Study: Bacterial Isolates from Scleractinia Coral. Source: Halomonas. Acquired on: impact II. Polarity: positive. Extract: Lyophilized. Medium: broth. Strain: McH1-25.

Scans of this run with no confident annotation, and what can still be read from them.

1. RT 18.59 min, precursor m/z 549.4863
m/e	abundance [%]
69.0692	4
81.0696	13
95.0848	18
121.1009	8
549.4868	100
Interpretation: Likely formula C35H66O5 ([M+H-H2O]+, ion C35H65O4+). This scan alone may not settle the call. (p = 0.81).
Fragment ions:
  m/z 69.0692 C5H9+
  m/z 81.0696 C6H9+
  m/z 95.0848 C7H11+
  m/z 121.1009 C9H13+
  m/z 549.4868 C35H65O4+ (precursor)

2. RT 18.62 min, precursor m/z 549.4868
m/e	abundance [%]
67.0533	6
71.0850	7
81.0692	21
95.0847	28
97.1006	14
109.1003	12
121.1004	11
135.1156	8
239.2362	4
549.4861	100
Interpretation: Ion formula probably C35H65O4+. (p = 0.66).
Fragment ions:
  m/z 67.0533 C5H7+
  m/z 71.0850 C5H11+
  m/z 81.0692 C6H9+
  m/z 95.0847 C7H11+
  m/z 97.1006 C7H13+
  m/z 109.1003 C8H13+
  m/z 121.1004 C9H13+
  m/z 135.1156 C10H15+
  m/z 239.2362 C16H31O+
  m/z 549.4861 C35H65O4+ (precursor)

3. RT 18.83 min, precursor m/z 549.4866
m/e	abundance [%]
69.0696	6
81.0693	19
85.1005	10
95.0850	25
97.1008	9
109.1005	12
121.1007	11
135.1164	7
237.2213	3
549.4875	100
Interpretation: Ion formula probably C35H65O4+. (p = 0.66).
Fragment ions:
  m/z 69.0696 C5H9+
  m/z 81.0693 C6H9+
  m/z 85.1005 C6H13+
  m/z 95.0850 C7H11+
  m/z 97.1008 C7H13+
  m/z 109.1005 C8H13+
  m/z 121.1007 C9H13+
  m/z 135.1164 C10H15+
  m/z 237.2213 C16H29O+
  m/z 549.4875 C35H65O4+ (precursor)

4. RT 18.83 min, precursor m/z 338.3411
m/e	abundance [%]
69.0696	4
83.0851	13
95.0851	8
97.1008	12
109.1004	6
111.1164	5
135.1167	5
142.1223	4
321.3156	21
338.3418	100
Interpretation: A weak lead: FA 22:1 amide, C22H43NO, [M+H]+. (p = 0.53).
Fragment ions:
  m/z 69.0696 C5H9+
  m/z 83.0851 C6H11+
  m/z 95.0851 C7H11+
  m/z 97.1008 C7H13+
  m/z 109.1004 C8H13+
  m/z 111.1164 C8H15+
  m/z 135.1167 C10H15+
  m/z 142.1223 C8H16NO+
  m/z 321.3156 C22H41O+
  m/z 338.3418 C22H44NO+ (precursor)

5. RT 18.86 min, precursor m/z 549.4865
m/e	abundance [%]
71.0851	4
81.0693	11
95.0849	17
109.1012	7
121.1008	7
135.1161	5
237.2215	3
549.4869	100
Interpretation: Ion formula probably C35H65O4+. (p = 0.66).
Fragment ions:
  m/z 71.0851 C5H11+
  m/z 81.0693 C6H9+
  m/z 95.0849 C7H11+
  m/z 109.1012 C8H13+
  m/z 121.1008 C9H13+
  m/z 135.1161 C10H15+
  m/z 237.2215 C16H29O+
  m/z 549.4869 C35H65O4+ (precursor)

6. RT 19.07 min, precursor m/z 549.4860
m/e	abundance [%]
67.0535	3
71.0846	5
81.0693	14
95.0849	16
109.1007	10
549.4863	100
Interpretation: Ion formula probably C35H65O4+. (p = 0.53).
Fragment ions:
  m/z 67.0535 C5H7+
  m/z 71.0846 C5H11+
  m/z 81.0693 C6H9+
  m/z 95.0849 C7H11+
  m/z 109.1007 C8H13+
  m/z 549.4863 C35H65O4+ (precursor)

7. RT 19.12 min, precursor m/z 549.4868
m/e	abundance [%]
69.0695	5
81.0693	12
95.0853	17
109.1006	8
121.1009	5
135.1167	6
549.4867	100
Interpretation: Ion formula probably C35H65O4+. (p = 0.66).
Fragment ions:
  m/z 69.0695 C5H9+
  m/z 81.0693 C6H9+
  m/z 95.0853 C7H11+
  m/z 109.1006 C8H13+
  m/z 121.1009 C9H13+
  m/z 135.1167 C10H15+
  m/z 549.4867 C35H65O4+ (precursor)

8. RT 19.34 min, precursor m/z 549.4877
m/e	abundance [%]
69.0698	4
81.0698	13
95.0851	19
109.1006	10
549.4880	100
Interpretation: Ion formula probably C35H65O4+. (p = 0.53).
Fragment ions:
  m/z 69.0698 C5H9+
  m/z 81.0698 C6H9+
  m/z 95.0851 C7H11+
  m/z 109.1006 C8H13+
  m/z 549.4880 C35H65O4+ (precursor)

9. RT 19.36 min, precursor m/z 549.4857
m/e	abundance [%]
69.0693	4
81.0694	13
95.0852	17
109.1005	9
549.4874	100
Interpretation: Ion formula probably C35H65O4+. (p = 0.53).
Fragment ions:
  m/z 69.0693 C5H9+
  m/z 81.0694 C6H9+
  m/z 95.0852 C7H11+
  m/z 109.1005 C8H13+
  m/z 549.4874 C35H65O4+ (precursor)

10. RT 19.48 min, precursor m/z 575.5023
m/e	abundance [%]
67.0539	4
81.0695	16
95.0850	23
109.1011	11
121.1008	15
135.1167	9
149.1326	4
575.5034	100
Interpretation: Ion formula probably C37H67O4+.
Fragment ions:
  m/z 67.0539 C5H7+
  m/z 81.0695 C6H9+
  m/z 95.0850 C7H11+
  m/z 109.1011 C8H13+
  m/z 121.1008 C9H13+
  m/z 135.1167 C10H15+
  m/z 149.1326 C11H17+
  m/z 575.5034 C37H67O4+ (precursor)

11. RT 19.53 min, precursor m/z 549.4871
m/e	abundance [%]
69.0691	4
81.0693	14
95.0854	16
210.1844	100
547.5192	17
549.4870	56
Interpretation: Ion formula probably C35H65O4+. This scan alone may not settle the call. Some main peaks are unassigned, so the spectrum may be mixed.

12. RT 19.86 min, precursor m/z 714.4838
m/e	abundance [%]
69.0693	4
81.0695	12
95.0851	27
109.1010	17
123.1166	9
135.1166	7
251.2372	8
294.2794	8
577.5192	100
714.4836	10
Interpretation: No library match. Formula: undetermined. Fragments with one fitting formula: 135.1166 C10H15+, 123.1166 C9H15+, 109.1010 C8H13+, 95.0851 C7H11+, 81.0695 C6H9+.

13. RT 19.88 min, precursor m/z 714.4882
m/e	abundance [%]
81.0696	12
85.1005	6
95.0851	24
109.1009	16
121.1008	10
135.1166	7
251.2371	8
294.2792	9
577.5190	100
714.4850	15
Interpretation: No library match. Formula: undetermined. Fragments with one fitting formula: 135.1166 C10H15+, 121.1008 C9H13+, 109.1009 C8H13+, 95.0851 C7H11+, 85.1005 C6H13+, 81.0696 C6H9+.

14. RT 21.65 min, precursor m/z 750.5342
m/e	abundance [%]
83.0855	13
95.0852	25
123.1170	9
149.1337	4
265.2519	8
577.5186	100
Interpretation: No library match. Ranked ion formulas (unconfirmed): C39H76NO12+ (score 0.33, explains 93%). Fragments with one fitting formula: 123.1170 C9H15+, 95.0852 C7H11+, 83.0855 C6H11+.

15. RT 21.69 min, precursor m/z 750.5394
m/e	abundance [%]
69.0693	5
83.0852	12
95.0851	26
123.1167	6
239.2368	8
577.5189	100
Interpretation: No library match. Ranked ion formulas (unconfirmed): C39H76NO12+ (score 0.14, explains 100%). Fragments with one fitting formula: 123.1167 C9H15+, 95.0851 C7H11+, 83.0852 C6H11+, 69.0693 C5H9+.

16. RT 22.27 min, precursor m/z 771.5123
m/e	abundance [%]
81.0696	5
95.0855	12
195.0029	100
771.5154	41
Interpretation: Ion formula probably C40H77NaO10P+.
Fragment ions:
  m/z 81.0696 C6H9+
  m/z 95.0855 C7H11+
  m/z 195.0029 C3H9NaO6P+
  m/z 771.5154 C40H77NaO10P+ (precursor)

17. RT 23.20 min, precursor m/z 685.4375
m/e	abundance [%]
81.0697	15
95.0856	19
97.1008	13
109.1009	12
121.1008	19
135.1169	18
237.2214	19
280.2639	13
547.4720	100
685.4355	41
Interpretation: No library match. Formula: undetermined. Fragments with one fitting formula: 135.1169 C10H15+, 121.1008 C9H13+, 109.1009 C8H13+, 97.1008 C7H13+, 95.0856 C7H11+, 81.0697 C6H9+.

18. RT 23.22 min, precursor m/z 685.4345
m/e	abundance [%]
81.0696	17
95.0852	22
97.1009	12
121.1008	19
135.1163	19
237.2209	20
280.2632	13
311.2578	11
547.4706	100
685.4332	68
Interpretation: Ion formula probably C42H63NaO4P+. This ion alone may not settle the call.

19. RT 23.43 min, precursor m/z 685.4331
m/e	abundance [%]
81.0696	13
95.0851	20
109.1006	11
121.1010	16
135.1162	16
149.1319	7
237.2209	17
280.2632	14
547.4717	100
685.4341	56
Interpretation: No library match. Formula: undetermined. Fragments with one fitting formula: 149.1319 C11H17+, 135.1162 C10H15+, 121.1010 C9H13+, 109.1006 C8H13+, 95.0851 C7H11+, 81.0696 C6H9+.
